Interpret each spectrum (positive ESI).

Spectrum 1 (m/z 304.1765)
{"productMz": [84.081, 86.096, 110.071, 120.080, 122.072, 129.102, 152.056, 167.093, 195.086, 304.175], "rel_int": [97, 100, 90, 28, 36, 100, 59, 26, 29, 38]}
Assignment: By mass alone: 120.080 C8H10N+, 110.071 C5H8N3+, 86.096 C5H12N+, 84.081 C5H10N+. Commonly read as 120.080 (phenylalanine immonium), 110.071 (histidine immonium), 86.096 (leucine or isoleucine immonium), though other structures fit. No formula scored well. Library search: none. Retention time: 60 s.

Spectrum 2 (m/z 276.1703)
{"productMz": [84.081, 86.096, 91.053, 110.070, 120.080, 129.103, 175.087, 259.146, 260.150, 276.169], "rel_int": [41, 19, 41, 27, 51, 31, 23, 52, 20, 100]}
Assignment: By mass alone: 129.103 C6H13N2O+, 86.096 C5H12N+, 84.081 C5H10N+. Commonly read as 86.096 (leucine or isoleucine immonium), 84.081 (lysine or pipecolate immonium), though other structures fit. No formula scored well. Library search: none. Retention time: 61 s.

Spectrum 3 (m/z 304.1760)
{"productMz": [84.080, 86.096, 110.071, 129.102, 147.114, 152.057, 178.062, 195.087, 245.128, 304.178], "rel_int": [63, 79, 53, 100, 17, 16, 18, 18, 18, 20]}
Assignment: Ion formula probably C14H26NO6+. The call may need more than this one scan. Retention time: 61 s.

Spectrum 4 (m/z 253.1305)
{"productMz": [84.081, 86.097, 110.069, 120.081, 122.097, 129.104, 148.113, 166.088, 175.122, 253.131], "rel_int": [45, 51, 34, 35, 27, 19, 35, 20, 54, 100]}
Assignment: Ion formula probably C11H17N4O3+. This scan alone may not settle the call. Retention time: 62 s.

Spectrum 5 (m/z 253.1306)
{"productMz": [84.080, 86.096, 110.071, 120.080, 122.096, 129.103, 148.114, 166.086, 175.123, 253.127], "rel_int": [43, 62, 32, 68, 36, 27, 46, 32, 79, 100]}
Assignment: Ranked ion formulas (unconfirmed): C11H17N4O3+ 0.65. If right, neutral C11H16N4O3, [M+H]+. Assuming C11H17N4O3+: fragment formulas: 166.086 C9H12NO2+, 129.103 C6H13N2O+, 122.096 C8H12N+, 120.080 C8H10N+, 110.071 C5H8N3+, 86.096 C5H12N+, 84.080 C5H10N+. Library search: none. Retention time: 63 s.

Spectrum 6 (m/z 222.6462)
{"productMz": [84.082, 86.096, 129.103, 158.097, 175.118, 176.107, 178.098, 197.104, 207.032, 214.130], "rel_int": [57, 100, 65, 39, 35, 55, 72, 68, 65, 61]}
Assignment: No formula scored well. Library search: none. Retention time: 63 s.

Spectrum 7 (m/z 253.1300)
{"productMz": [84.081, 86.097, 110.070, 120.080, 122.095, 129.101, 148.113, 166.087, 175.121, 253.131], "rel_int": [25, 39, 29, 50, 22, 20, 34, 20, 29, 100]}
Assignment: Ion formula probably C11H17N4O3+. This scan alone may not settle the call. Retention time: 64 s.

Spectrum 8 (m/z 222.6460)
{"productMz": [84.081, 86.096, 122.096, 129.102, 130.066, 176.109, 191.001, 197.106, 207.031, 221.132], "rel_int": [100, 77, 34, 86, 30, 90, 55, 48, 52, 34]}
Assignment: No formula scored well. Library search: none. Retention time: 64 s.

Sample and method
Sample origin: Eggerthella lenta
Acquired on: maXis
Preparation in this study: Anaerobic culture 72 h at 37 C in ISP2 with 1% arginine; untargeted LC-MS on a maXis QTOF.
Run details: time: 72 h; medium: ISP2 with 1% arginine; strain: AB12n2; method: maXis; setting: anaerobic, 37 C
Project: UCSF E lenta cultures of 30 isolates
Accession: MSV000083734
